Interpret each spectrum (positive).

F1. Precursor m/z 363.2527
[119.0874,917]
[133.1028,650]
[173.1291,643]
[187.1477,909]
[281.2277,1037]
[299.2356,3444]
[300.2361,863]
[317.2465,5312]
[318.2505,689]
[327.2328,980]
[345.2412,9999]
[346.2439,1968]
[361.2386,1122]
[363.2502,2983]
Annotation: Neutral losses: H2O to 345.2412, CH2O2 to 317.2465, CH2O2 + H2O to 299.2356. The ion is C22H35O4+. This scan alone may not settle the call. (p = 0.97). Observed at 4.3 min.

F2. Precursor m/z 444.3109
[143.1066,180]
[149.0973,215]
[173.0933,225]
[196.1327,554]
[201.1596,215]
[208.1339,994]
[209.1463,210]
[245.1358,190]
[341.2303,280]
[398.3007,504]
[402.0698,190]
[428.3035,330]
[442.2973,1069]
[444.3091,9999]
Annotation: The ion is C27H42NO4+. This scan alone may not settle the call. Observed at 4.2 min.

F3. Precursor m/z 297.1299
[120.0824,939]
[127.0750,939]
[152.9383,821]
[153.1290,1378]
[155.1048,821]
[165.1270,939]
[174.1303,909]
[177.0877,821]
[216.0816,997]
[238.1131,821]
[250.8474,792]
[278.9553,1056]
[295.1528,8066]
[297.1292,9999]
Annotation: Small ions: 165.1270 C11H17O+, 127.0750 C7H11O2+. Formula: undetermined. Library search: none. Observed at 4.3 min.

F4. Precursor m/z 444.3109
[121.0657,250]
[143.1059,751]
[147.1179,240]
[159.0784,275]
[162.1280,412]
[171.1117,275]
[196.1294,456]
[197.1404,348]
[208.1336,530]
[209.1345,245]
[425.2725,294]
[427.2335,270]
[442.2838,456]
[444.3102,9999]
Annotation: The ion is C27H42NO4+. This scan alone may not settle the call. Observed at 4.2 min.

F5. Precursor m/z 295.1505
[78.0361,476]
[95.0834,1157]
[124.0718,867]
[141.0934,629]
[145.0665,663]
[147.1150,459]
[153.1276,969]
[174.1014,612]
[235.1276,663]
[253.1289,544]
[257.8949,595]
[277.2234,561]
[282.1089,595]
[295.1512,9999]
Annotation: Neutral losses: C2H4O2 to 235.1276. Best ion formula, uncertain: C14H24NaO5+. This scan alone may not settle the call. Observed at 4.3 min.

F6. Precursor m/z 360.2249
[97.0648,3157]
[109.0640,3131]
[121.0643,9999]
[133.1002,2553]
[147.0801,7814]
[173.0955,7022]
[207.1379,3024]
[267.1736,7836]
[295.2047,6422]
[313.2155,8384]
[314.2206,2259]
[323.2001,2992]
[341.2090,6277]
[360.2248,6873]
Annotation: Small ions: 133.1002 C10H13+, 97.0648 C6H9O+. Formula: undetermined. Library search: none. Observed at 4.2 min.

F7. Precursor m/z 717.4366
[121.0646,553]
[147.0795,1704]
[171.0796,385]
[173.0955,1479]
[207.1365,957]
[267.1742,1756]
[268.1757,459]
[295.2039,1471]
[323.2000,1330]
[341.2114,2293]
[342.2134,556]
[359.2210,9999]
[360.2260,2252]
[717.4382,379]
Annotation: Best ion formula, uncertain: C44H61O8+. (p = 0.54). Observed at 4.2 min.

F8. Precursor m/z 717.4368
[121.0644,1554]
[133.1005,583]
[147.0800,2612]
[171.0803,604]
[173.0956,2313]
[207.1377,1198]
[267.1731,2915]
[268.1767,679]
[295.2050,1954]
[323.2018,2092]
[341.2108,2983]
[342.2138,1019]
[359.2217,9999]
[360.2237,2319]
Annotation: Best ion formula, uncertain: C44H61O8+. (p = 0.54). Observed at 4.2 min.

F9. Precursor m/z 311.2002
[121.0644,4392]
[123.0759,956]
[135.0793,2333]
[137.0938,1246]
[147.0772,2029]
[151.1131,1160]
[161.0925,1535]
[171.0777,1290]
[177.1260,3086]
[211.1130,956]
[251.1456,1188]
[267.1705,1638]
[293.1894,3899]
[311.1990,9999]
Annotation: Neutral losses: H2O to 293.1894. The ion is C21H27O2+. Possibly formed in the source. Observed at 4.1 min.

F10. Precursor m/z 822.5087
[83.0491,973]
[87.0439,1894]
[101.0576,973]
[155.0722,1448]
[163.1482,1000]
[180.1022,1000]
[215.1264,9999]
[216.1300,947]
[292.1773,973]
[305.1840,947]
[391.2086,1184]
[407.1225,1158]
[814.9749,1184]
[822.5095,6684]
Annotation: Small ions: 163.1482 C12H19+, 87.0439 C4H7O2+, 83.0491 C5H7O+. Formula: undetermined. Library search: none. Observed at 4.1 min.

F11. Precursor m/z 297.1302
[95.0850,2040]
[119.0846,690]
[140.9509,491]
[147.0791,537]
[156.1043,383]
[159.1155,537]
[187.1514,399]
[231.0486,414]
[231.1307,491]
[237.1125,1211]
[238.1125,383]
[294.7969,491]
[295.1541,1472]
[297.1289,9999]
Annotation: The ion is C13H22NaO6+. This scan alone may not settle the call. Observed at 4.3 min.

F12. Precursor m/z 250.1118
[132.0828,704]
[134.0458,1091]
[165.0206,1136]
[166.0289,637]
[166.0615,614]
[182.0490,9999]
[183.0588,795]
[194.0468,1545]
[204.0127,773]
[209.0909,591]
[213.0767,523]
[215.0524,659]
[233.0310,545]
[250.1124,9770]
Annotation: Neutral losses: C5H8 to 182.0490. Formula: undetermined. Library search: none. Observed at 4.0 min.

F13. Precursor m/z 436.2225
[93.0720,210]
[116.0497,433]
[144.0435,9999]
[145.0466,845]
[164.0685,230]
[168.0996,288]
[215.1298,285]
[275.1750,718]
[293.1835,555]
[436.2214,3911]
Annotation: Best ion formula, uncertain: C25H30N3O4+. (p = 0.82). Observed at 4.1 min.

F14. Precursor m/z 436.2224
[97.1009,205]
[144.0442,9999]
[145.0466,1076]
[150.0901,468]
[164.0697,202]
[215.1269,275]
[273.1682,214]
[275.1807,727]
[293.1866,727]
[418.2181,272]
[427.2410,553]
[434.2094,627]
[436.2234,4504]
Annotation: Best ion formula, uncertain: C25H30N3O4+. (p = 0.82). Observed at 4.1 min.

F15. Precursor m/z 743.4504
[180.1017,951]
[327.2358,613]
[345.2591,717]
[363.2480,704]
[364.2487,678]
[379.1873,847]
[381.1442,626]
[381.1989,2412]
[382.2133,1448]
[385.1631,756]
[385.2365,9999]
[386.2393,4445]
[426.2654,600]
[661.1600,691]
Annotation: C44H64NaO8+; most likely C22H32O4 as [2M+Na]+. No structure assigned. Class: Steroids and steroid derivatives. This ion alone may not settle the call. (p = 0.90). Observed at 4.3 min.

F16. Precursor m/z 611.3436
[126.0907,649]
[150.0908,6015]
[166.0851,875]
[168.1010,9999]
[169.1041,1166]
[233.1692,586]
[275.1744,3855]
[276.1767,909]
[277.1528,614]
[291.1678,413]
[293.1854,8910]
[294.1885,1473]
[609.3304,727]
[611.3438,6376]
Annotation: C33H47N4O7+; most likely C33H46N4O7 as [M+H]+. No structure assigned. Class: Tetrapyrroles and derivatives. (p = 0.83). Observed at 4.2 min.

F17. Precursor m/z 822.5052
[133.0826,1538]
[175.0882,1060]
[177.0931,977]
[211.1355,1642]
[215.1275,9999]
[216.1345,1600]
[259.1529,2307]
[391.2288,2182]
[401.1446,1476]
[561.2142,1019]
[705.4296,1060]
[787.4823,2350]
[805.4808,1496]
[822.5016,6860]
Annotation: C37H76NO18+; most likely C37H72O18 as [M+NH4]+. No structure assigned. This scan alone may not settle the call. (p = 0.88). Observed at 4.0 min.
Chance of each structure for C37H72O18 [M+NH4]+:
- O=C(O)CCCCCCCC(=O)OCCOCCOCCOCCOCCOCCOCCOCCOCCOCCOCCOCCOCCOCCO (in silico) 14%
- not listed 86%

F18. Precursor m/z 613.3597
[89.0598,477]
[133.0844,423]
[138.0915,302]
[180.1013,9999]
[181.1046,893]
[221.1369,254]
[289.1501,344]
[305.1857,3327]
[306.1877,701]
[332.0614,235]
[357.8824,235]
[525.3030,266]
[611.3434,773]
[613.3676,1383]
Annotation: Best ion formula, uncertain: C33H49N4O7+. (p = 0.70). Observed at 4.1 min.

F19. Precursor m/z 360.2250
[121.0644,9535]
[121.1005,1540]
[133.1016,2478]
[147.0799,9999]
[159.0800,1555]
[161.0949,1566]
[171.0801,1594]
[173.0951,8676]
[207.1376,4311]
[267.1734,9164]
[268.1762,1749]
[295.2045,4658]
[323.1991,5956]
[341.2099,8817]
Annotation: Small ions: 133.1016 C10H13+, 121.1005 C9H13+. Formula: undetermined. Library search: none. Observed at 4.2 min.

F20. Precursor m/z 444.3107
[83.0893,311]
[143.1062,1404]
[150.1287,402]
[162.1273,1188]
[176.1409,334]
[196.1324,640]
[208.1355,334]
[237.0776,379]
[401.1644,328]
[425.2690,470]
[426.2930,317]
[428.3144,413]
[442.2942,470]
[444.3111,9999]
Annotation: The ion is C27H42NO4+. Observed at 4.2 min.

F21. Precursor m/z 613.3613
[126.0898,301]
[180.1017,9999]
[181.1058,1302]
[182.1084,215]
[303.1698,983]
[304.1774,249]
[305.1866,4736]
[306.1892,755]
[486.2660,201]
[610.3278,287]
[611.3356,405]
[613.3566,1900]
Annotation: Best ion formula, uncertain: C33H49N4O7+. (p = 0.70). Observed at 4.0 min.

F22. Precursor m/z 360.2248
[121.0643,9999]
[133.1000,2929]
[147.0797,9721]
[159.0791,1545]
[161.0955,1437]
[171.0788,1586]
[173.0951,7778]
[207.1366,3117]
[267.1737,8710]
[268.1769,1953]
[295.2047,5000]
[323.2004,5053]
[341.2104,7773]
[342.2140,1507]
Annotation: Small ions: 133.1000 C10H13+. Formula: undetermined. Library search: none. Observed at 4.2 min.

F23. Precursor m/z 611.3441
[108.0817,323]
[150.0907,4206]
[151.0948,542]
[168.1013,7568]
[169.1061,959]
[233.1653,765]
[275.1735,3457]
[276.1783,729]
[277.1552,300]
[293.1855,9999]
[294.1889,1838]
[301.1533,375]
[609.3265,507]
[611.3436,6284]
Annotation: C33H47N4O7+; most likely C33H46N4O7 as [M+H]+. No structure assigned. Class: Tetrapyrroles and derivatives. This scan alone may not settle the call. (p = 0.79). Observed at 4.2 min.

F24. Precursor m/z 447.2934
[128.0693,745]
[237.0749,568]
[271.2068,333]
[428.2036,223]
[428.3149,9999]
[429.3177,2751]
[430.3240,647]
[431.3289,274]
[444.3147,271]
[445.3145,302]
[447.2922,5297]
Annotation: Best ion formula, uncertain: C21H44NaO8+. This ion alone may not settle the call. Some main peaks are unassigned, so the spectrum may be mixed. Observed at 4.0 min.

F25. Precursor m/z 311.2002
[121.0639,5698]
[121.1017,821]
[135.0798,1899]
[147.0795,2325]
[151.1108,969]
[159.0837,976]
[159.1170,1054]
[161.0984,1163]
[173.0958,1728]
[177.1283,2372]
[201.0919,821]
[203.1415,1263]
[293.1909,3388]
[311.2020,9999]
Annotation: Small ions: 159.1170 C12H15+. Formula: undetermined. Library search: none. Observed at 4.1 min.

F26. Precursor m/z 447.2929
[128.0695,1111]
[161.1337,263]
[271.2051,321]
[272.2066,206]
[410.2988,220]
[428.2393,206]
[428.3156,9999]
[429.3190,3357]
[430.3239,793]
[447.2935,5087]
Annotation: Best ion formula, uncertain: C21H44NaO8+. This ion alone may not settle the call. Some main peaks are unassigned, so the spectrum may be mixed. Observed at 4.1 min.

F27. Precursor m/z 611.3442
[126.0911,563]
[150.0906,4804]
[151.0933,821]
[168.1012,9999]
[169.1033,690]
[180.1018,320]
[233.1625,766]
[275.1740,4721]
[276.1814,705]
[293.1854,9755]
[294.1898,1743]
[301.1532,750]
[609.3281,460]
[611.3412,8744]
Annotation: C33H47N4O7+; most likely C33H46N4O7 as [M+H]+. No structure assigned. Class: Tetrapyrroles and derivatives. This scan alone may not settle the call. (p = 0.79). Observed at 4.2 min.

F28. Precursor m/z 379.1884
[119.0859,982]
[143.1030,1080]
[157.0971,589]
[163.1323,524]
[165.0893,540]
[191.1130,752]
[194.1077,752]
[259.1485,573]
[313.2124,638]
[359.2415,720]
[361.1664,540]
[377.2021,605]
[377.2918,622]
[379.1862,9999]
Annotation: The ion is C22H28NaO4+. This ion alone may not settle the call. Observed at 4.1 min.

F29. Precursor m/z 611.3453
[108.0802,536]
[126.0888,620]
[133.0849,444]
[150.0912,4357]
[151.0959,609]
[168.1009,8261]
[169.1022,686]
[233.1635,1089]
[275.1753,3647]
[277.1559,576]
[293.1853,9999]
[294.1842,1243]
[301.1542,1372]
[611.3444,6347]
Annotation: C33H47N4O7+; most likely C33H46N4O7 as [M+H]+. No structure assigned. Class: Tetrapyrroles and derivatives. (p = 0.82). Observed at 4.3 min.

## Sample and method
Organism: Homo sapiens
MS platform: maXis impact HD
Study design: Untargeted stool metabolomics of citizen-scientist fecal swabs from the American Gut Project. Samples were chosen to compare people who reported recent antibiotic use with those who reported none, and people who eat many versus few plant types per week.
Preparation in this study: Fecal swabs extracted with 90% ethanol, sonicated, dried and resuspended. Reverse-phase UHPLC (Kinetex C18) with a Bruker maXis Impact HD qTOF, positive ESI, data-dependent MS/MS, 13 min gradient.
Extract: 90% ethanol-water
Method: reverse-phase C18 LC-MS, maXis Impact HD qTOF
Material: stool (fecal swab)
Data set: American Gut Phase 1 - Metabolomics
Tags: human, stool, fecal, metabolome
